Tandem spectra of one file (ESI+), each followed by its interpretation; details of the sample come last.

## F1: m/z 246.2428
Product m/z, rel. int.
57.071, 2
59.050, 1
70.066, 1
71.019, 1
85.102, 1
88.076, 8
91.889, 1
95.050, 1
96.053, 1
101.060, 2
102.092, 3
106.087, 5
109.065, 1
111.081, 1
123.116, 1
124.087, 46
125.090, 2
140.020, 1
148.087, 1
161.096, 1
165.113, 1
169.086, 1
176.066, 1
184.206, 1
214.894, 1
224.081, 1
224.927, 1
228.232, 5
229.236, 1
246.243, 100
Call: Composition C14H32NO2+; not identified further. Retention 3.7 min.

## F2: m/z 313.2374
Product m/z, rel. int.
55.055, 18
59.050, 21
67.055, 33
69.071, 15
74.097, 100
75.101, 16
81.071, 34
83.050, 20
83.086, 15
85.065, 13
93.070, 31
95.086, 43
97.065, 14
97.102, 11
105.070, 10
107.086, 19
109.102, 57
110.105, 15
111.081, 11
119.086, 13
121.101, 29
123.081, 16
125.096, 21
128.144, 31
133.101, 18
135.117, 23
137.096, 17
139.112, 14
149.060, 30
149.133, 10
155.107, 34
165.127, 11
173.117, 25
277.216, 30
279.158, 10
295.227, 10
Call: Ion C18H33O4+, likely [M+H]+ of C18H32O4; structure open. Estimated probability 0.79. Retention 3.9 min.
Assigned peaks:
  m/z 55.055 C4H7+
  m/z 59.050 C3H7O+
  m/z 67.055 C5H7+
  m/z 69.071 C5H9+
  m/z 81.071 C6H9+
  m/z 83.050 C5H7O+
  m/z 83.086 C6H11+
  m/z 85.065 C5H9O+
  m/z 93.070 C7H9+
  m/z 95.086 C7H11+
  m/z 97.065 C6H9O+
  m/z 97.102 C7H13+
  m/z 105.070 C8H9+
  m/z 107.086 C8H11+
  m/z 109.102 C8H13+
  m/z 111.081 C7H11O+
  m/z 119.086 C9H11+
  m/z 121.101 C9H13+
  m/z 123.081 C8H11O+
  m/z 125.096 C8H13O+
  m/z 133.101 C10H13+
  m/z 135.117 C10H15+
  m/z 137.096 C9H13O+
  m/z 139.112 C9H15O+
  m/z 149.060 C9H9O2+
  m/z 149.133 C11H17+
  m/z 155.107 C9H15O2+
  m/z 165.127 C11H17O+
  m/z 173.117 C9H17O3+
  m/z 277.216 C18H29O2+
  m/z 295.227 C18H31O3+

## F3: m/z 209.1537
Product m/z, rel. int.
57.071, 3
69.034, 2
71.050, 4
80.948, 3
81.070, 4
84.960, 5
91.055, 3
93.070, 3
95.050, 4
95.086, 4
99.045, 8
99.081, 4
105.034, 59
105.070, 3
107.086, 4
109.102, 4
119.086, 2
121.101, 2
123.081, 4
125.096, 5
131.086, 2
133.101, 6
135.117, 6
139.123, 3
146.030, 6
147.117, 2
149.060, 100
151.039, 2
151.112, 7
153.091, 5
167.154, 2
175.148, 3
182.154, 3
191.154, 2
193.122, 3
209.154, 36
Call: Tentative composition C13H21O2+. Some main peaks are unassigned, so the spectrum may be mixed. Retention 3.8 min.

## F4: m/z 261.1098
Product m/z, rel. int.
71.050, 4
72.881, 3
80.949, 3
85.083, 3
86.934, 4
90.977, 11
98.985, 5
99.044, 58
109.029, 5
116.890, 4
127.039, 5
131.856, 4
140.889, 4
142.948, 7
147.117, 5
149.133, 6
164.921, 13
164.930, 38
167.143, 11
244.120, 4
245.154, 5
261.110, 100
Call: Reads as inorganic or metal-containing ion. This scan alone may not settle the call. Estimated probability 0.78. Retention 3.9 min.

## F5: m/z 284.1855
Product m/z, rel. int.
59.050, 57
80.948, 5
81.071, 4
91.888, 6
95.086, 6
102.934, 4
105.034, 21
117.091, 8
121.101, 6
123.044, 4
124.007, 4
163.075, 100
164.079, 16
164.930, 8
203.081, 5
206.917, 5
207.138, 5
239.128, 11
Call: Tentative composition C15H26NO4+. Some main peaks are unassigned, so the spectrum may be mixed. Retention 3.9 min.

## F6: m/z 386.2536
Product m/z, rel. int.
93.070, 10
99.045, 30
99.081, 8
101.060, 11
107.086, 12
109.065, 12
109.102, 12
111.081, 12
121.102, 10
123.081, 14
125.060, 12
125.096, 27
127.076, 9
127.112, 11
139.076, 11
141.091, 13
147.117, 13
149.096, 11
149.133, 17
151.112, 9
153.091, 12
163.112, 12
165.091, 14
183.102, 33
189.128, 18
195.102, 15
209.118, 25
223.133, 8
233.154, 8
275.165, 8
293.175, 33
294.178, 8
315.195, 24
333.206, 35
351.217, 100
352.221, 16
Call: Tentative composition C20H36NO6+. Estimated probability 0.85. Retention 3.8 min.
Assigned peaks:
  m/z 93.070 C7H9+
  m/z 99.045 C5H7O2+
  m/z 99.081 C6H11O+
  m/z 101.060 C5H9O2+
  m/z 107.086 C8H11+
  m/z 109.065 C7H9O+
  m/z 109.102 C8H13+
  m/z 111.081 C7H11O+
  m/z 121.102 C9H13+
  m/z 123.081 C8H11O+
  m/z 125.060 C7H9O2+
  m/z 125.096 C8H13O+
  m/z 127.076 C7H11O2+
  m/z 127.112 C8H15O+
  m/z 139.076 C8H11O2+
  m/z 141.091 C8H13O2+
  m/z 147.117 C11H15+
  m/z 149.096 C10H13O+
  m/z 149.133 C11H17+
  m/z 151.112 C10H15O+
  m/z 153.091 C9H13O2+
  m/z 163.112 C11H15O+
  m/z 165.091 C10H13O2+
  m/z 183.102 C10H15O3+
  m/z 189.128 C13H17O+
  m/z 195.102 C11H15O3+
  m/z 209.118 C12H17O3+
  m/z 223.133 C13H19O3+
  m/z 275.165 C17H23O3+
  m/z 293.175 C17H25O4+
  m/z 333.206 C20H29O4+

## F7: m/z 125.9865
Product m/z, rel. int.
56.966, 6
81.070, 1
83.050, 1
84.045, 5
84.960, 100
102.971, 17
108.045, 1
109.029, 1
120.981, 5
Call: Likely calcium adduct ion: CaC3H4NO2+. Estimated probability 0.65. Retention 3.8 min.

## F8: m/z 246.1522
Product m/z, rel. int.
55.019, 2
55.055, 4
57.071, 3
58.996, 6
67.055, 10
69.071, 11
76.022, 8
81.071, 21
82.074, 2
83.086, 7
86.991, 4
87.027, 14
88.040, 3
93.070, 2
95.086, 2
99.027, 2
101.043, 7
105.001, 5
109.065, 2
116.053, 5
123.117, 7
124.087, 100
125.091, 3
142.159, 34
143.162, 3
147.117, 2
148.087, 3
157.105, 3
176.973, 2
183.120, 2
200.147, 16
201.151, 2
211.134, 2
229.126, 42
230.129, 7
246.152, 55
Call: Composition C12H24NO2S+; not identified further. Estimated probability 0.99. Retention 3.9 min.
Assigned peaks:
  m/z 55.055 C4H7+
  m/z 58.996 C2H3S+
  m/z 67.055 C5H7+
  m/z 69.071 C5H9+
  m/z 76.022 C2H6NS+
  m/z 81.071 C6H9+
  m/z 83.086 C6H11+
  m/z 87.027 C4H7S+
  m/z 101.043 C5H9S+
  m/z 105.001 C3H5O2S+
  m/z 116.053 C5H10NS+
  m/z 123.117 C9H15+
  m/z 142.159 C9H20N+
  m/z 200.147 C11H22NS+
  m/z 229.126 C12H21O2S+
  m/z 246.152 precursor

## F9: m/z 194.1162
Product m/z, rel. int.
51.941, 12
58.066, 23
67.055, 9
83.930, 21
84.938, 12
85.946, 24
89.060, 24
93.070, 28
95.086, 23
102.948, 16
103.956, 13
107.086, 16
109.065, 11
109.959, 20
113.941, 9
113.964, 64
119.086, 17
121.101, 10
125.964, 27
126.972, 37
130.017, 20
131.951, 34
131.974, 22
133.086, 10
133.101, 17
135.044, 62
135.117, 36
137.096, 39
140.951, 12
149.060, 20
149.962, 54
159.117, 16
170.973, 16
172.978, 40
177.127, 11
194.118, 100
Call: Reads as inorganic or metal-containing ion. This scan alone may not settle the call. Estimated probability 0.78. Retention 3.8 min.

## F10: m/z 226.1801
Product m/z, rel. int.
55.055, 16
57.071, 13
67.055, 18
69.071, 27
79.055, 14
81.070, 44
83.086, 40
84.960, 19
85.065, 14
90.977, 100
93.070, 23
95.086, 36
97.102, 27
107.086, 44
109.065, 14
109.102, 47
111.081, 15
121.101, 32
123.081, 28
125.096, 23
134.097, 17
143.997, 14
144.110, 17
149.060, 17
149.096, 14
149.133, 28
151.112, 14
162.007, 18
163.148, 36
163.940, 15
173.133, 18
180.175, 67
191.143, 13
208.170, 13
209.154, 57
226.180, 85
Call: Tentative composition C13H24NO2+. Estimated probability 0.88. Retention 3.8 min.
Assigned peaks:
  m/z 55.055 C4H7+
  m/z 57.071 C4H9+
  m/z 67.055 C5H7+
  m/z 69.071 C5H9+
  m/z 79.055 C6H7+
  m/z 81.070 C6H9+
  m/z 83.086 C6H11+
  m/z 85.065 C5H9O+
  m/z 93.070 C7H9+
  m/z 95.086 C7H11+
  m/z 97.102 C7H13+
  m/z 107.086 C8H11+
  m/z 109.065 C7H9O+
  m/z 109.102 C8H13+
  m/z 111.081 C7H11O+
  m/z 121.101 C9H13+
  m/z 123.081 C8H11O+
  m/z 125.096 C8H13O+
  m/z 149.096 C10H13O+
  m/z 149.133 C11H17+
  m/z 151.112 C10H15O+
  m/z 163.148 C12H19+
  m/z 173.133 C13H17+
  m/z 180.175 C12H22N+
  m/z 191.143 C13H19O+
  m/z 208.170 C13H22NO+
  m/z 209.154 C13H21O2+
  m/z 226.180 precursor

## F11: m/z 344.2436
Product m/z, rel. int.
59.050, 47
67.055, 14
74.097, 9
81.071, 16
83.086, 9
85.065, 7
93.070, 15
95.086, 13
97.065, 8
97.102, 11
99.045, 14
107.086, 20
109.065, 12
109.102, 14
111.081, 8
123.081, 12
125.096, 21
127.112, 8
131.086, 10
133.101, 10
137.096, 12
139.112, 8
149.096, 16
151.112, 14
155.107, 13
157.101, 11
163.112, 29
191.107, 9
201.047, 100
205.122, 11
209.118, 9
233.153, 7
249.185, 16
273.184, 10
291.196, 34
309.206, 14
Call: Tentative composition C18H34NO5+. This scan alone may not settle the call. Estimated probability 0.80. Retention 3.8 min.
Assigned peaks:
  m/z 59.050 C3H7O+
  m/z 67.055 C5H7+
  m/z 74.097 C4H12N+
  m/z 81.071 C6H9+
  m/z 83.086 C6H11+
  m/z 85.065 C5H9O+
  m/z 93.070 C7H9+
  m/z 95.086 C7H11+
  m/z 97.065 C6H9O+
  m/z 97.102 C7H13+
  m/z 99.045 C5H7O2+
  m/z 107.086 C8H11+
  m/z 109.065 C7H9O+
  m/z 109.102 C8H13+
  m/z 111.081 C7H11O+
  m/z 123.081 C8H11O+
  m/z 125.096 C8H13O+
  m/z 127.112 C8H15O+
  m/z 131.086 C10H11+
  m/z 133.101 C10H13+
  m/z 137.096 C9H13O+
  m/z 139.112 C9H15O+
  m/z 149.096 C10H13O+
  m/z 151.112 C10H15O+
  m/z 155.107 C9H15O2+
  m/z 157.101 C12H13+
  m/z 163.112 C11H15O+
  m/z 233.153 C15H21O2+
  m/z 249.185 C16H25O2+
  m/z 291.196 C18H27O3+
  m/z 309.206 C18H29O4+

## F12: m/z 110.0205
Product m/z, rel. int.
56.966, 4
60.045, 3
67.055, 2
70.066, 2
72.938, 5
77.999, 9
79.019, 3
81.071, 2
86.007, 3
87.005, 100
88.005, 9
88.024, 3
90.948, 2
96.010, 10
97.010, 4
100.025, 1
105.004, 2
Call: Likely magnesium adduct ion: MgC2H4N3O+. This scan alone may not settle the call. Estimated probability 0.89. Retention 3.7 min.

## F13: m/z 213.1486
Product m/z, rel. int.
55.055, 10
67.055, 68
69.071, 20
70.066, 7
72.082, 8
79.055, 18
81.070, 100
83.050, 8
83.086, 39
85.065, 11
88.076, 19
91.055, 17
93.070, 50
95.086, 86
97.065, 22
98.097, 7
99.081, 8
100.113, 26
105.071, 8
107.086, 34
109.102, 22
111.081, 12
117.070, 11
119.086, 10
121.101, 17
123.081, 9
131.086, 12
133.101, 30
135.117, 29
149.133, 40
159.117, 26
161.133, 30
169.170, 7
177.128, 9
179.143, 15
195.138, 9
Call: Ion C12H21O3+, likely [M+H]+ of C12H20O3; structure open. Estimated probability 0.80. Retention 3.9 min.
Assigned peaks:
  m/z 55.055 C4H7+
  m/z 67.055 C5H7+
  m/z 69.071 C5H9+
  m/z 79.055 C6H7+
  m/z 81.070 C6H9+
  m/z 83.050 C5H7O+
  m/z 83.086 C6H11+
  m/z 85.065 C5H9O+
  m/z 91.055 C7H7+
  m/z 93.070 C7H9+
  m/z 95.086 C7H11+
  m/z 97.065 C6H9O+
  m/z 99.081 C6H11O+
  m/z 105.071 C8H9+
  m/z 107.086 C8H11+
  m/z 109.102 C8H13+
  m/z 111.081 C7H11O+
  m/z 117.070 C9H9+
  m/z 119.086 C9H11+
  m/z 121.101 C9H13+
  m/z 123.081 C8H11O+
  m/z 131.086 C10H11+
  m/z 133.101 C10H13+
  m/z 135.117 C10H15+
  m/z 149.133 C11H17+
  m/z 159.117 C12H15+
  m/z 177.128 C12H17O+
  m/z 195.138 C12H19O2+

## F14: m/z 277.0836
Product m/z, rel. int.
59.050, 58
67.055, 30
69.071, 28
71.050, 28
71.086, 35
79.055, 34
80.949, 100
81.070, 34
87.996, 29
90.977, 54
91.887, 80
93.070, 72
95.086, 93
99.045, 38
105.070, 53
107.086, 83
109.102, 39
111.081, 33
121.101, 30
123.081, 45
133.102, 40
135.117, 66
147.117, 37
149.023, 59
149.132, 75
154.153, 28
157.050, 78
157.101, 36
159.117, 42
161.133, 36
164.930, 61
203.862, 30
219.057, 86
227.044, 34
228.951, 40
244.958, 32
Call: Low-mass fragments fit 157.101 C12H13+, 157.050 C7H9O4+, 149.023 C8H5O3+, 135.117 C10H15+, 133.102 C10H13+, 123.081 C8H11O+, 121.101 C9H13+, 111.081 C7H11O+, 109.102 C8H13+, 107.086 C8H11+, 105.070 C8H9+, 99.045 C5H7O2+, 95.086 C7H11+, 93.070 C7H9+, 81.070 C6H9+, 79.055 C6H7+, 71.050 C4H7O+. Often a marker: 149.023 (phthalate); isomers are possible. Retention 3.8 min.

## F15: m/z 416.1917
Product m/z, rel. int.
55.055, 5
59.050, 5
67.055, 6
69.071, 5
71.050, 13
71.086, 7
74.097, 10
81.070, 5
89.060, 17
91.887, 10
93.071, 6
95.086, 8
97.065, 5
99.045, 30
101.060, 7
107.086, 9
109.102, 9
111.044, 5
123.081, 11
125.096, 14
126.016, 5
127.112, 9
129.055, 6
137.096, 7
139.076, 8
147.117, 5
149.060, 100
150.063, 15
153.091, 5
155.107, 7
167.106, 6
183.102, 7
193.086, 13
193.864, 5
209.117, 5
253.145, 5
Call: Ion C19H30NO9+, likely [M+NH4]+ of C19H26O9; structure open. Likely class: Benzene and substituted derivatives. Estimated probability 0.87. Retention 3.8 min.
Assigned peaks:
  m/z 55.055 C4H7+
  m/z 59.050 C3H7O+
  m/z 67.055 C5H7+
  m/z 69.071 C5H9+
  m/z 71.050 C4H7O+
  m/z 71.086 C5H11+
  m/z 81.070 C6H9+
  m/z 89.060 C4H9O2+
  m/z 93.071 C7H9+
  m/z 95.086 C7H11+
  m/z 97.065 C6H9O+
  m/z 99.045 C5H7O2+
  m/z 101.060 C5H9O2+
  m/z 107.086 C8H11+
  m/z 109.102 C8H13+
  m/z 111.044 C6H7O2+
  m/z 123.081 C8H11O+
  m/z 125.096 C8H13O+
  m/z 127.112 C8H15O+
  m/z 129.055 C6H9O3+
  m/z 137.096 C9H13O+
  m/z 139.076 C8H11O2+
  m/z 147.117 C11H15+
  m/z 149.060 C9H9O2+
  m/z 153.091 C9H13O2+
  m/z 155.107 C9H15O2+
  m/z 183.102 C10H15O3+
  m/z 193.086 C11H13O3+
  m/z 209.117 C12H17O3+
  m/z 253.145 C14H21O4+
Candidates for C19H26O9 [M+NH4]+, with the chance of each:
  O=C(CCC(=O)OCCOCCOC(=O)c1ccccc1)OCCOCCO (in silico) 0.11
  something else 0.89

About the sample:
Source: Homo sapiens
MS platform: Q Exactive
Study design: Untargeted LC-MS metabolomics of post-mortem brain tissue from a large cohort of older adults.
Material: brain tissue
Study: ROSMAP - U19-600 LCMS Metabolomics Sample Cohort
